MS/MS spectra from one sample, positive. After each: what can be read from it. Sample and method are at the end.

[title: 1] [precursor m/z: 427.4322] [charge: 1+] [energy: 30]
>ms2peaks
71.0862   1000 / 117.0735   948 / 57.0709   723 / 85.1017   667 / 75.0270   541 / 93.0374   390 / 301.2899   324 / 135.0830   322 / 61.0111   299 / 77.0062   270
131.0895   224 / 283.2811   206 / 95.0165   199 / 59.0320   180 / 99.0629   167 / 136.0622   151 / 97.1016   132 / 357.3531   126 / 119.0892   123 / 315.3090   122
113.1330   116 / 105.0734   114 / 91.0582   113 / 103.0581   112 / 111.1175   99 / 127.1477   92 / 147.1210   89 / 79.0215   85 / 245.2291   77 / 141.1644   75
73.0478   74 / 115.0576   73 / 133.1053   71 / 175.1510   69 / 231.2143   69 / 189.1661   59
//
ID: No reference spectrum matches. Formula: undetermined. By mass alone: 141.1644 C10H21+, 136.0622 C5H6N5+, 113.1330 C8H17+, 111.1175 C8H15+, 97.1016 C7H13+, 85.1017 C6H13+, 71.0862 C5H11+. Possible markers: 136.0622 (protonated adenine). Retention 1749 s.

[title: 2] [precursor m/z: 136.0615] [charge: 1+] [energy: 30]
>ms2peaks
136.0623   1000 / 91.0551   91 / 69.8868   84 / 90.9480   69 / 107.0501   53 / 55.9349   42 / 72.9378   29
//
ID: Ion formula probably C5H6N5+. This scan alone may not settle the call. Retention 1749 s.

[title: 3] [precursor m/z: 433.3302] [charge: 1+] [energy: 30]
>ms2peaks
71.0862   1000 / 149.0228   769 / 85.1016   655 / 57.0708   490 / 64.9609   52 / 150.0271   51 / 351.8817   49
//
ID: C27H45O4+; most likely C27H44O4 as [M+H]+. No structure assigned. Class: Benzene and substituted derivatives. (p = 0.92). Retention 1749 s.
Ranked candidates for C27H44O4 [M+H]+: CC(C)CCCCCCCOC(=O)c1ccccc1C(=O)OCCCCCCC(C)C: 14%; 2-O-decyl 1-O-nonyl benzene-1,2-dicarboxylate, CCCCCCCCCCOC(=O)c1ccccc1C(=O)OCCCCCCCCC: 9%; something else: 77%
Peaks: m/z 57.0708 C4H9+; m/z 71.0862 C5H11+; m/z 85.1016 C6H13+; m/z 149.0228 C8H5O3+

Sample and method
Sample origin: Homo sapiens
Mass spectrometer: Agilent 6545 QTOF
Extract: 80% methanol
Material: breast cancer cells
Strain: MDA-MB-231
Genotype: KDM2B knockdown (shKDM2B)
Sample: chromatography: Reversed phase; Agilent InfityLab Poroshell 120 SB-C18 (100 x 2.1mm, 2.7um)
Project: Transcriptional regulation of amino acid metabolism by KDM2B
